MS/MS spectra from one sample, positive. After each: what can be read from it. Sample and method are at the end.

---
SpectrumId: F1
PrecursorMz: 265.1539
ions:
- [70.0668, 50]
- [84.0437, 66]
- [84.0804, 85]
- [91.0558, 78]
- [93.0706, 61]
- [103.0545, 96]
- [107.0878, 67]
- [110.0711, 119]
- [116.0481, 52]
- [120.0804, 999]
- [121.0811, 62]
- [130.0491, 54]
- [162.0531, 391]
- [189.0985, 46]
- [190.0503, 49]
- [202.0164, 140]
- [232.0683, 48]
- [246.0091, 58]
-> Likely formula C14H20N2O3 ([M+H]+, ion C14H21N2O3+). Estimated probability 0.77. RT = 2.4 min.
Assigned peaks: 70.0668 = C4H8N+ | 84.0437 = C4H6NO+ | 84.0804 = C5H10N+ | 91.0558 = C7H7+ | 93.0706 = C7H9+ | 103.0545 = C8H7+ | 116.0481 = C8H6N+ | 120.0804 = C8H10N+ | 130.0491 = C5H8NO3+

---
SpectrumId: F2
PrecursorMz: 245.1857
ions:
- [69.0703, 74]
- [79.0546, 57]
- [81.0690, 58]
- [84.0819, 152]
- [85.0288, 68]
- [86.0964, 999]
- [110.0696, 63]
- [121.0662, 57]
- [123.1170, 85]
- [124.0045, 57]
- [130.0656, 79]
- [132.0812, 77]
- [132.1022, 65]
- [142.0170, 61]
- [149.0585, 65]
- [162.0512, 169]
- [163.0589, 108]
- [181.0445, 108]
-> Likely formula C12H24N2O3 ([M+H]+, ion C12H25N2O3+). Likely class: Carboxylic acids and derivatives. Estimated probability 0.84. RT = 2.4 min.
Assigned peaks: 69.0703 = C5H9+ | 79.0546 = C6H7+ | 81.0690 = C6H9+ | 84.0819 = C5H10N+ | 85.0288 = C4H5O2+ | 86.0964 = C5H12N+ | 121.0662 = C8H9O+ | 123.1170 = C9H15+ | 130.0656 = C9H8N+ | 132.0812 = C9H10N+ | 132.1022 = C6H14NO2+
Chance of each structure for C12H24N2O3 [M+H]+: 0.07 Leucylleucine, CC(C)CC(N)C(=O)NC(CC(C)C)C(=O)O | 0.05 H-Leu-Ile-OH, CCC(C)C(NC(=O)C(N)CC(C)C)C(=O)O | 0.88 other

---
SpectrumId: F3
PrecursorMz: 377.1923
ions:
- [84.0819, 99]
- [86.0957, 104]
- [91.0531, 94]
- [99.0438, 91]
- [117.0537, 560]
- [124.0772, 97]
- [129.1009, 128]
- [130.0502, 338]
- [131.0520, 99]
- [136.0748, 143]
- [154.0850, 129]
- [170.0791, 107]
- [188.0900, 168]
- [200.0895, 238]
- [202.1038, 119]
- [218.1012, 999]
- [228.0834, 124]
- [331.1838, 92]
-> Likely formula C16H28N2O8 ([M+H]+, ion C16H29N2O8+). A better scan would help confirm this. Estimated probability 0.90. RT = 2.5 min.
Assigned peaks: 84.0819 = C5H10N+ | 86.0957 = C5H12N+ | 91.0531 = C7H7+ | 99.0438 = C5H7O2+ | 117.0537 = C5H9O3+ | 124.0772 = C7H10NO+ | 129.1009 = C6H13N2O+ | 130.0502 = C5H8NO3+ | 136.0748 = C8H10NO+ | 154.0850 = C8H12NO2+ | 188.0900 = C8H14NO4+ | 218.1012 = C9H16NO5+ | 331.1838 = C15H27N2O6+ loss of CH2O2

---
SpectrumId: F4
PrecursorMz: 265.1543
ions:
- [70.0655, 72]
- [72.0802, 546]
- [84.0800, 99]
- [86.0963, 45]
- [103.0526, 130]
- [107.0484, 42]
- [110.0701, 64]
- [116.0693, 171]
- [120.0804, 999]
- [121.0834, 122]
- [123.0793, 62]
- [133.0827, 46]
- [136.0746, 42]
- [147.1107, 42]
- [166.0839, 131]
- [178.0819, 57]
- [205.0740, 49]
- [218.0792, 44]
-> Likely formula C14H20N2O3 ([M+H]+, ion C14H21N2O3+). Estimated probability 0.93. RT = 2.6 min.
Assigned peaks: 70.0655 = C4H8N+ | 72.0802 = C4H10N+ | 84.0800 = C5H10N+ | 86.0963 = C5H12N+ | 103.0526 = C8H7+ | 107.0484 = C7H7O+ | 116.0693 = C5H10NO2+ | 120.0804 = C8H10N+ | 123.0793 = C8H11O+ | 136.0746 = C8H10NO+
Chance of each structure for C14H20N2O3 [M+H]+: 0.10 Valylphenylalanine, CC(C)C(N)C(=O)NC(Cc1ccccc1)C(=O)O | 0.90 other

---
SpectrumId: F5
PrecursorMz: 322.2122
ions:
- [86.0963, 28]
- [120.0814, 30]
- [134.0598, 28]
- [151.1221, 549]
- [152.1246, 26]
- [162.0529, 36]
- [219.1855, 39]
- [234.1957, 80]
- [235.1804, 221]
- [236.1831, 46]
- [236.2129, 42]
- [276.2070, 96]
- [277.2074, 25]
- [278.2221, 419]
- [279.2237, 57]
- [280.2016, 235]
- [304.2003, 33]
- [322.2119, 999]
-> Best ion formula, uncertain: C17H28N3O3+. Estimated probability 0.77. RT = 2.6 min.
Assigned peaks: 86.0963 = C5H12N+ | 120.0814 = C8H10N+ | 134.0598 = C8H8NO+ | 151.1221 = C9H15N2+ | 219.1855 = C14H23N2+ | 234.1957 = C14H24N3+ loss of C3H4O3 | 235.1804 = C14H23N2O+ loss of C3H5NO2 | 236.2129 = C14H26N3+ loss of C3H2O3 | 276.2070 = C16H26N3O+ loss of CH2O2 | 278.2221 = C16H28N3O+ loss of CO2 | 280.2016 = C15H26N3O2+ loss of C2H2O | 304.2003 = C17H26N3O2+ loss of H2O | 322.2119 = C17H28N3O3+ precursor
Chance of each structure for C17H27N3O3 [M+H]+: 0.16 CC(=O)NC(CCCCNCCCCc1cccnc1)C(=O)O (in silico) | 0.84 other

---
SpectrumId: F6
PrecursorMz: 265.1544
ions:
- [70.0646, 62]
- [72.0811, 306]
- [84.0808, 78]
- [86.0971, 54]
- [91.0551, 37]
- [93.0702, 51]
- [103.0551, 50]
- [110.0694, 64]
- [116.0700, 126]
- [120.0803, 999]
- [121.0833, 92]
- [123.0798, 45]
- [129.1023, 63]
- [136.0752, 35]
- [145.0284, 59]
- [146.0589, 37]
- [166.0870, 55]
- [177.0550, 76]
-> Likely formula C14H20N2O3 ([M+H]+, ion C14H21N2O3+). Likely class: Carboxylic acids and derivatives. Estimated probability 0.91. RT = 2.6 min.
Assigned peaks: 70.0646 = C4H8N+ | 72.0811 = C4H10N+ | 84.0808 = C5H10N+ | 86.0971 = C5H12N+ | 93.0702 = C7H9+ | 103.0551 = C8H7+ | 116.0700 = C5H10NO2+ | 120.0803 = C8H10N+ | 123.0798 = C8H11O+ | 129.1023 = C6H13N2O+ | 145.0284 = C9H5O2+ | 166.0870 = C9H12NO2+ loss of C5H9NO | 177.0550 = C10H9O3+ loss of C4H12N2
Chance of each structure for C14H20N2O3 [M+H]+: 0.10 Valylphenylalanine, CC(C)C(N)C(=O)NC(Cc1ccccc1)C(=O)O | 0.90 other

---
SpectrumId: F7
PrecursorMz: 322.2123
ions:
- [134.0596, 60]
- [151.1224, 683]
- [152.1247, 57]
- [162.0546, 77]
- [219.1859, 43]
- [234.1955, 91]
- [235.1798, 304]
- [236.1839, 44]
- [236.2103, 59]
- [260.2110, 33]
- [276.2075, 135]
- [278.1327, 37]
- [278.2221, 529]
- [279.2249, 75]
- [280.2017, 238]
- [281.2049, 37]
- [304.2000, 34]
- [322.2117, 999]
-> Best ion formula, uncertain: C17H28N3O3+. A better scan would help confirm this. Estimated probability 0.76. RT = 2.6 min.
Assigned peaks: 134.0596 = C8H8NO+ | 151.1224 = C9H15N2+ | 162.0546 = C9H8NO2+ | 219.1859 = C14H23N2+ | 234.1955 = C14H24N3+ loss of C3H4O3 | 235.1798 = C14H23N2O+ loss of C3H5NO2 | 236.2103 = C14H26N3+ loss of C3H2O3 | 260.2110 = C16H26N3+ loss of CH2O3 | 276.2075 = C16H26N3O+ loss of CH2O2 | 278.2221 = C16H28N3O+ loss of CO2 | 280.2017 = C15H26N3O2+ loss of C2H2O | 304.2000 = C17H26N3O2+ loss of H2O | 322.2117 = C17H28N3O3+ precursor
Chance of each structure for C17H27N3O3 [M+H]+: 0.12 CC(=O)NC(CCCCNCCCCc1cccnc1)C(=O)O (in silico) | 0.88 other

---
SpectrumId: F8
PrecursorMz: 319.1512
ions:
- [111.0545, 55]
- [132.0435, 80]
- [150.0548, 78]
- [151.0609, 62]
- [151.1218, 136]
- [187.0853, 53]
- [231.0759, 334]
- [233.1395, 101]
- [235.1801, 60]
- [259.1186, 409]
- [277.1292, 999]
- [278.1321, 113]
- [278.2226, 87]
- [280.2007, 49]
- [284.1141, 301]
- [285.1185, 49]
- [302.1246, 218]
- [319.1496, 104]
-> Best ion formula, uncertain: C14H19N6O3+. A better scan would help confirm this. Estimated probability 0.74. RT = 2.7 min.
Assigned peaks: 111.0545 = C5H7N2O+ | 132.0435 = C8H6NO+ | 150.0548 = C8H8NO2+ | 151.0609 = C6H7N4O+ | 151.1218 = C9H15N2+ | 231.0759 = C12H11N2O3+ loss of C2H8N4 | 233.1395 = C12H17N4O+ loss of C2H2N2O2 | 259.1186 = C13H15N4O2+ loss of CH4N2O | 277.1292 = C13H17N4O3+ loss of CH2N2 | 284.1141 = C14H14N5O2+ loss of H2O + NH3 | 302.1246 = C14H16N5O3+ loss of NH3 | 319.1496 = C14H19N6O3+ precursor

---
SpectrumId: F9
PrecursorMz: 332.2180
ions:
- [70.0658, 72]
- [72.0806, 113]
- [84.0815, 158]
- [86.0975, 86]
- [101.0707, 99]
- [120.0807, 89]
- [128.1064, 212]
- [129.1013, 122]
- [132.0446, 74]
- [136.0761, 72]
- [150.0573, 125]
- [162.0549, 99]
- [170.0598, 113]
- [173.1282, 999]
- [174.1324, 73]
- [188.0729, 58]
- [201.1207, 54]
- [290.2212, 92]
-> Likely formula C15H29N3O5 ([M+H]+, ion C15H30N3O5+). Likely class: Carboxylic acids and derivatives. A better scan would help confirm this. Estimated probability 0.93. RT = 2.7 min.
Assigned peaks: 70.0658 = C4H8N+ | 72.0806 = C4H10N+ | 84.0815 = C5H10N+ | 86.0975 = C5H12N+ | 101.0707 = C4H9N2O+ | 120.0807 = C8H10N+ | 128.1064 = C7H14NO+ | 129.1013 = C6H13N2O+ | 132.0446 = C8H6NO+ | 136.0761 = C8H10NO+ | 162.0549 = C9H8NO2+ | 170.0598 = C11H8NO+ | 173.1282 = C8H17N2O2+

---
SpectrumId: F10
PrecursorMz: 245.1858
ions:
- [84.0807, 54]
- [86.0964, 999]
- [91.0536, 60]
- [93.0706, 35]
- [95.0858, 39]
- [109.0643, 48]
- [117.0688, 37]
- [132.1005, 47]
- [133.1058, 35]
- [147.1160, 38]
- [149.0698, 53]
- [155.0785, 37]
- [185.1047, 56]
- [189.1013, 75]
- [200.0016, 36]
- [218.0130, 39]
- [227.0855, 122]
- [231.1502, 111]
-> Likely formula C12H24N2O3 ([M+H]+, ion C12H25N2O3+). Likely class: Carboxylic acids and derivatives. Estimated probability 0.84. RT = 2.9 min.
Assigned peaks: 84.0807 = C5H10N+ | 86.0964 = C5H12N+ | 91.0536 = C7H7+ | 109.0643 = C7H9O+ | 132.1005 = C6H14NO2+
Chance of each structure for C12H24N2O3 [M+H]+: 0.14 Leucylleucine, CC(C)CC(N)C(=O)NC(CC(C)C)C(=O)O | 0.05 H-Leu-Ile-OH, CCC(C)C(NC(=O)C(N)CC(C)C)C(=O)O | 0.05 2-[[(2S)-2-amino-4-methylpentanoyl]amino]hexanoic acid, CCCCC(NC(=O)C(N)CC(C)C)C(=O)O | 0.76 other

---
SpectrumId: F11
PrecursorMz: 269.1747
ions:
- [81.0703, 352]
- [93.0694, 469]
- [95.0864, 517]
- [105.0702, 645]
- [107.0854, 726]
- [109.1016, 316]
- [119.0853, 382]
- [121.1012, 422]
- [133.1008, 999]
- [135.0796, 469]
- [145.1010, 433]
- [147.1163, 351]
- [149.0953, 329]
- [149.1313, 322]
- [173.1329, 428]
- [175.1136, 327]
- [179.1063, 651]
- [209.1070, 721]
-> Fragments with one fitting formula: 95.0864 C7H11+. Formula: undetermined. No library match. RT = 2.9 min

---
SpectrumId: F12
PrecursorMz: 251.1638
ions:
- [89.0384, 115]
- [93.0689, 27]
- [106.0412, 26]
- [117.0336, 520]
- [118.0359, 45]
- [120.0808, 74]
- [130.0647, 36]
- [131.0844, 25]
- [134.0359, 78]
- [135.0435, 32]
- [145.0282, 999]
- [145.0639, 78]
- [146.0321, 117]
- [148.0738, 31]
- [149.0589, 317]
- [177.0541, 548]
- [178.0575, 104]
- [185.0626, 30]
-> Best ion formula, uncertain: C15H23O3+. Another ion of the same compound would help confirm this. Much of the strong signal is not assigned to this ion. RT = 3.0 min

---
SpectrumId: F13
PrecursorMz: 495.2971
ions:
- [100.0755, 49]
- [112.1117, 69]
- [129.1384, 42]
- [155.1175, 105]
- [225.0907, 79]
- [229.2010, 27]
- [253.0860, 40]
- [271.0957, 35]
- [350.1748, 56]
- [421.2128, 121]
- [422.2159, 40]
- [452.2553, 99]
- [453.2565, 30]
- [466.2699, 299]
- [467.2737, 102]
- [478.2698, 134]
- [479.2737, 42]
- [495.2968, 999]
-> Likely formula C28H38N4O4 ([M+H]+, ion C28H39N4O4+). Likely class: Macrolactams. Estimated probability 0.76. RT = 3.1 min.
Assigned peaks: 100.0755 = C5H10NO+ | 112.1117 = C7H14N+ | 129.1384 = C7H17N2+ | 155.1175 = C8H15N2O+ | 225.0907 = C15H13O2+ | 229.2010 = C11H25N4O+ | 253.0860 = C16H13O3+ | 350.1748 = C22H24NO3+ | 421.2128 = C25H29N2O4+ loss of C3H10N2 | 452.2553 = C26H34N3O4+ loss of C2H5N | 466.2699 = C27H36N3O4+ loss of CH3N | 478.2698 = C28H36N3O4+ loss of NH3 | 495.2968 = C28H39N4O4+ precursor
Chance of each structure for C28H38N4O4 [M+H]+: 0.17 O=C1CC2NCCCNCCCCN(CCCN1)C(=O)CCc1ccc(O)c(c1)Oc1ccc2cc1 (in silico) | 0.83 other

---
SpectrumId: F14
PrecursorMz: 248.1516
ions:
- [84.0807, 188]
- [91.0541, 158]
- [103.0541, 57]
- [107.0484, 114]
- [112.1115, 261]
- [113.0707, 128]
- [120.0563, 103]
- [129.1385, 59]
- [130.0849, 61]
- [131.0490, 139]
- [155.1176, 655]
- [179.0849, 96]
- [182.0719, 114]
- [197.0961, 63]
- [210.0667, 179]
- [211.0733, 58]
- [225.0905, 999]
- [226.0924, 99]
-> Fragments with one fitting formula: 129.1385 C7H17N2+, 112.1115 C7H14N+, 84.0807 C5H10N+. Commonly read as 84.0807 (lysine or pipecolate immonium), though other structures fit. Formula: undetermined. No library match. RT = 3.1 min

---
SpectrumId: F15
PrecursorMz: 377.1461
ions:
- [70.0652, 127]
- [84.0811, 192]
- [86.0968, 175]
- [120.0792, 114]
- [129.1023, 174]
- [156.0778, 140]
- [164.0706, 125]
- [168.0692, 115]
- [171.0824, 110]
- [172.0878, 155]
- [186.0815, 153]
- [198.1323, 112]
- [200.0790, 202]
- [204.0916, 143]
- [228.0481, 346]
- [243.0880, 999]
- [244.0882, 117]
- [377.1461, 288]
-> Tentatively Riboflavin, Cc1cc2nc3c(=O)[nH]c(=O)nc-3n(CC(O)C(O)C(O)CO)c2cc1C (C17H20N4O6, [M+H]+). Likely class: Pteridines and derivatives. Estimated probability 0.58. RT = 3.1 min.
Assigned peaks: 70.0652 = C4H8N+ | 84.0811 = C5H10N+ | 86.0968 = C5H12N+ | 120.0792 = C8H10N+ | 129.1023 = C6H13N2O+ | 156.0778 = C6H10N3O2+ | 164.0706 = C9H10NO2+ | 171.0824 = C12H11O+ | 172.0878 = C10H10N3+ | 228.0481 = C9H10NO6+ | 244.0882 = C16H10N3+ | 377.1461 = C17H21N4O6+ precursor
Chance of each structure for C17H20N4O6 [M+H]+: 0.58 Riboflavin, Cc1cc2nc3c(=O)[nH]c(=O)nc-3n(CC(O)C(O)C(O)CO)c2cc1C | 0.11 Cc1ccc2c(nc3c(=O)[nH]c(=O)nc-3n2CC(O)C(O)C(O)CO)c1C | 0.31 other

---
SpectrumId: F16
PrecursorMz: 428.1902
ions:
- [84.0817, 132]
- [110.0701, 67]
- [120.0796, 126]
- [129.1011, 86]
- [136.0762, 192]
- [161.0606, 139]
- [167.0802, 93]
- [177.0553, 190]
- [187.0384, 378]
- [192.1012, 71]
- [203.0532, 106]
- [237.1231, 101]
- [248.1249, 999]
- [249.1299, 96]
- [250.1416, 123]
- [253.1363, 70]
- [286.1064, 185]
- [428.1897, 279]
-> Likely formula C18H31NO9 ([M+Na]+, ion C18H31NNaO9+). A better scan would help confirm this. Estimated probability 0.80. RT = 3.2 min.
Assigned peaks: 84.0817 = C5H10N+ | 136.0762 = C8H10NO+ | 161.0606 = C10H9O2+ | 177.0553 = C10H9O3+ | 248.1249 = C12H19NNaO3+ | 286.1064 = C16H16NO4+ | 428.1897 = C18H31NNaO9+ precursor

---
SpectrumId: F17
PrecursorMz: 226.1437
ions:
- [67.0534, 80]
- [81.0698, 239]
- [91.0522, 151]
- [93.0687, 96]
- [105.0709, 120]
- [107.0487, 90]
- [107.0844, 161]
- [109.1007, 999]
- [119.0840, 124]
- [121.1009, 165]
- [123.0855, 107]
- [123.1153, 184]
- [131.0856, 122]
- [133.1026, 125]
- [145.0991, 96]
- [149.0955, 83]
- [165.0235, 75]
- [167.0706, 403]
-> Best ion formula, uncertain: C12H20NO3+. Estimated probability 0.79. RT = 3.3 min.
Assigned peaks: 67.0534 = C5H7+ | 81.0698 = C6H9+ | 93.0687 = C7H9+ | 105.0709 = C8H9+ | 107.0487 = C7H7O+ | 107.0844 = C8H11+ | 109.1007 = C8H13+ | 119.0840 = C9H11+ | 121.1009 = C9H13+ | 123.1153 = C9H15+ | 131.0856 = C10H11+ loss of C2H9NO3 | 133.1026 = C10H13+ loss of C2H7NO3 | 149.0955 = C10H13O+ loss of C2H7NO2 | 167.0706 = C9H11O3+ loss of C3H9N

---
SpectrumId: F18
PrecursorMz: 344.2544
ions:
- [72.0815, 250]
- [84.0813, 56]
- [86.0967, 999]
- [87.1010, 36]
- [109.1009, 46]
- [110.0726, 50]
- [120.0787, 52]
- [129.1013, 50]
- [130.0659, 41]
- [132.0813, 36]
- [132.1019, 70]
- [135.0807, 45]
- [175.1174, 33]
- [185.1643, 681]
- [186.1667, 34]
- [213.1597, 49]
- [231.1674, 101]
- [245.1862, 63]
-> Tentatively Val-Leu-Ile, CCC(C)C(NC(=O)C(CC(C)C)NC(=O)C(N)C(C)C)C(=O)O or a related isomer (C17H33N3O4, [M+H]+). Likely class: Polypeptides. Estimated probability 0.51. RT = 3.4 min.
Assigned peaks: 72.0815 = C4H10N+ | 84.0813 = C5H10N+ | 86.0967 = C5H12N+ | 109.1009 = C8H13+ | 110.0726 = C5H8N3+ | 129.1013 = C6H13N2O+ | 130.0659 = C9H8N+ | 132.1019 = C6H14NO2+ | 135.0807 = C9H11O+ | 185.1643 = C10H21N2O+ | 213.1597 = C11H21N2O2+ | 245.1862 = C12H25N2O3+ loss of C5H9NO
Chance of each structure for C17H33N3O4 [M+H]+: 0.06 Val-Ile-Ile, CCC(C)C(NC(=O)C(NC(=O)C(N)C(C)C)C(C)CC)C(=O)O | 0.04 Val-Ile-Leu, CCC(C)C(NC(=O)C(N)C(C)C)C(=O)NC(CC(C)C)C(=O)O | 0.03 Val-Leu-Ile, CCC(C)C(NC(=O)C(CC(C)C)NC(=O)C(N)C(C)C)C(=O)O | 0.87 other

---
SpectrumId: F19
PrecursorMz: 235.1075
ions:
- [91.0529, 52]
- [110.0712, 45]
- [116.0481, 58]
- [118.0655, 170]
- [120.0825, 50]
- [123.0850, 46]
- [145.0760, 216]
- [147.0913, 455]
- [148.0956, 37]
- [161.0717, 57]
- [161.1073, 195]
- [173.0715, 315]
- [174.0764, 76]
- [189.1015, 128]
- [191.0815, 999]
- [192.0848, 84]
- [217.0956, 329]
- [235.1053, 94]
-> Tentatively 4-(2-hydroxyethyl)-6,7-dimethyl-1H-quinoxaline-2,3-dione, Cc1cc2[nH]c(=O)c(=O)n(CCO)c2cc1C (C12H14N2O3, [M+H]+). Estimated probability 0.57. RT = 3.4 min.
Assigned peaks: 91.0529 = C7H7+ | 116.0481 = C8H6N+ | 118.0655 = C8H8N+ | 120.0825 = C8H10N+ | 145.0760 = C9H9N2+ loss of C3H6O3 | 147.0913 = C9H11N2+ loss of C3H4O3 | 161.0717 = C9H9N2O+ loss of C3H6O2 | 161.1073 = C10H13N2+ loss of C2H2O3 | 173.0715 = C10H9N2O+ loss of C2H6O2 | 189.1015 = C11H13N2O+ loss of CH2O2 | 191.0815 = C10H11N2O2+ loss of C2H4O | 217.0956 = C12H13N2O2+ loss of H2O | 235.1053 = C12H15N2O3+ precursor
Chance of each structure for C12H14N2O3 [M+H]+: 0.57 4-(2-hydroxyethyl)-6,7-dimethyl-1H-quinoxaline-2,3-dione, Cc1cc2[nH]c(=O)c(=O)n(CCO)c2cc1C | 0.43 other

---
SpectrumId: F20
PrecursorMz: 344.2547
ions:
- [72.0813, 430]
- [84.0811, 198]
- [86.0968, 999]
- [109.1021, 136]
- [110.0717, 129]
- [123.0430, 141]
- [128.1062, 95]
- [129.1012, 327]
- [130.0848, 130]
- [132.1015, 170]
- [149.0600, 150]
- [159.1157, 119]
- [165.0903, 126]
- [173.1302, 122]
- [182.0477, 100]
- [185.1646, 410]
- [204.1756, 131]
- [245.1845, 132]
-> Best ion formula, uncertain: C17H34N3O4+. Estimated probability 0.80. RT = 3.4 min.
Assigned peaks: 72.0813 = C4H10N+ | 84.0811 = C5H10N+ | 86.0968 = C5H12N+ | 109.1021 = C8H13+ | 110.0717 = C5H8N3+ | 128.1062 = C7H14NO+ | 129.1012 = C6H13N2O+ | 130.0848 = C6H12NO2+ | 132.1015 = C6H14NO2+ | 149.0600 = C9H9O2+ | 159.1157 = C12H15+ | 165.0903 = C10H13O2+ | 173.1302 = C8H17N2O2+ | 185.1646 = C10H21N2O+ | 204.1756 = C14H22N+ | 245.1845 = C12H25N2O3+ loss of C5H9NO
Chance of each structure for C17H33N3O4 [M+H]+: 0.14 Leu-Val-Ile, CCC(C)C(NC(=O)C(NC(=O)C(N)CC(C)C)C(C)C)C(=O)O | 0.06 Ile-Val-Leu, CCC(C)C(N)C(=O)NC(C(=O)NC(CC(C)C)C(=O)O)C(C)C | 0.06 Val-Ile-Leu, CCC(C)C(NC(=O)C(N)C(C)C)C(=O)NC(CC(C)C)C(=O)O | 0.05 Val-Ile-Ile, CCC(C)C(NC(=O)C(NC(=O)C(N)C(C)C)C(C)CC)C(=O)O | 0.04 CCCC(N)C(=O)NC(C(=O)NC(C(=O)O)C(C)CC)C(C)CC (in silico) | 0.65 other

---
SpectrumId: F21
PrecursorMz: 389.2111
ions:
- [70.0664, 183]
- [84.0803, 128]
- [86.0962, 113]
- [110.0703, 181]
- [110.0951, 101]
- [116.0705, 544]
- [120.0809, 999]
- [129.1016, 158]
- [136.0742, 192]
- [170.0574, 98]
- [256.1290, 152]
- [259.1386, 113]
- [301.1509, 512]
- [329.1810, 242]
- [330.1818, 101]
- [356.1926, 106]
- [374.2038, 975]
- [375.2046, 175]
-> Fragments with one fitting formula: 116.0705 C5H10NO2+, 86.0962 C5H12N+, 84.0803 C5H10N+, 70.0664 C4H8N+. Commonly read as 70.0664 (proline immonium), though other structures fit. Candidate ion formulas, none certain: C18H33N2O5S+, score 0.10. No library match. RT = 3.4 min

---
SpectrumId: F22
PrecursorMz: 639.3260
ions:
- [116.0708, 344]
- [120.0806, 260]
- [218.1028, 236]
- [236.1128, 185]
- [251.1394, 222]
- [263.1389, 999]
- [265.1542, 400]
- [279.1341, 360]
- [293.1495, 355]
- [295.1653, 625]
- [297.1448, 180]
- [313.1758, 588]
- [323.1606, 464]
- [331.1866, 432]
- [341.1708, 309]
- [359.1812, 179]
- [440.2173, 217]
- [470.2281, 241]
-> Likely formula C30H46N4O11 ([M+H]+, ion C30H47N4O11+). A better scan would help confirm this. Estimated probability 0.88. RT = 3.5 min.
Assigned peaks: 116.0708 = C5H10NO2+ | 120.0806 = C8H10N+ | 218.1028 = C9H16NO5+ | 236.1128 = C9H18NO6+ | 251.1394 = C13H19N2O3+ | 263.1389 = C14H19N2O3+ | 279.1341 = C14H19N2O4+ | 295.1653 = C15H23N2O4+ | 297.1448 = C14H21N2O5+ | 323.1606 = C16H23N2O5+
Chance of each structure for C30H46N4O11 [M+H]+: 0.15 CC(C)CC(NC(=O)C(NCC(=O)C(O)C(O)C(O)CO)C(C)O)C(=O)NC(Cc1ccccc1)C(=O)N1CCCC1C(=O)O (in silico) | 0.85 other

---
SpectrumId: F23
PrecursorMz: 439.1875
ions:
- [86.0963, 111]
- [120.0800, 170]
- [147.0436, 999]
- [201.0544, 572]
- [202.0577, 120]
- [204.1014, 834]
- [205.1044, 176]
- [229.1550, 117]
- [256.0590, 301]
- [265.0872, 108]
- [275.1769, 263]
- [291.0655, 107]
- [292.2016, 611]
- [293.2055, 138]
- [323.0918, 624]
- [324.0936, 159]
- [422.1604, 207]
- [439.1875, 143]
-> Likely formula C24H26N2O6 ([M+H]+, ion C24H27N2O6+). A better scan would help confirm this. Estimated probability 0.70. RT = 3.5 min.
Assigned peaks: 86.0963 = C5H12N+ | 120.0800 = C8H10N+ | 147.0436 = C9H7O2+ | 201.0544 = C12H9O3+ | 204.1014 = C12H14NO2+ | 256.0590 = C14H10NO4+ | 265.0872 = C17H13O3+ | 291.0655 = C18H11O4+ | 323.0918 = C19H15O5+ | 422.1604 = C24H24NO6+ loss of NH3 | 439.1875 = C24H27N2O6+ precursor

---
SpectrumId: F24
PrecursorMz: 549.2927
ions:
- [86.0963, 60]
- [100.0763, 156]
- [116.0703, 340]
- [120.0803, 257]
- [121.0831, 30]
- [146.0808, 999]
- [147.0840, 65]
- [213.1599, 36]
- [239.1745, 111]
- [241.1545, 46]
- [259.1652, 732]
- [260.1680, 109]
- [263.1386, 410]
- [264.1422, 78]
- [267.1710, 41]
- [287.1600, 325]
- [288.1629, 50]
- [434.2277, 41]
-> Best ion formula, uncertain: C27H41N4O8+. Estimated probability 0.63. RT = 3.7 min.
Assigned peaks: 86.0963 = C5H12N+ | 100.0763 = C5H10NO+ | 116.0703 = C5H10NO2+ | 120.0803 = C8H10N+ | 146.0808 = C6H12NO3+ | 241.1545 = C12H21N2O3+ | 259.1652 = C12H23N2O4+ | 263.1386 = C14H19N2O3+ | 267.1710 = C14H23N2O3+ | 434.2277 = C22H32N3O6+

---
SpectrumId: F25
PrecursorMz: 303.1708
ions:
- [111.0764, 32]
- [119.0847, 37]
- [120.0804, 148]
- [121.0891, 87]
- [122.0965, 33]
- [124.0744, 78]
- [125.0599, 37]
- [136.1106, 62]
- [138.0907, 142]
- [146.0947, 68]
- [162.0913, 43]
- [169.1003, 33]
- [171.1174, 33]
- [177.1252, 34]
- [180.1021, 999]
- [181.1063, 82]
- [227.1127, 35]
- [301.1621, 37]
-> Likely formula C17H22N2O3 ([M+H]+, ion C17H23N2O3+). A better scan would help confirm this. Estimated probability 0.75. RT = 3.7 min.
Assigned peaks: 120.0804 = C8H10N+ | 124.0744 = C7H10NO+ | 136.1106 = C9H14N+ | 138.0907 = C8H12NO+ | 162.0913 = C10H12NO+ | 180.1021 = C10H14NO2+

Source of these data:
Source: Mus musculus
Mass spectrometer: maXis
Preparation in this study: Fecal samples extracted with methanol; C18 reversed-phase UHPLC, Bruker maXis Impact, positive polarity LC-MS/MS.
This injection: material: feces; method: C18 RP-UHPLC, positive mode, maXis Impact; extract: methanol
Study: SEED Mouse Fecal
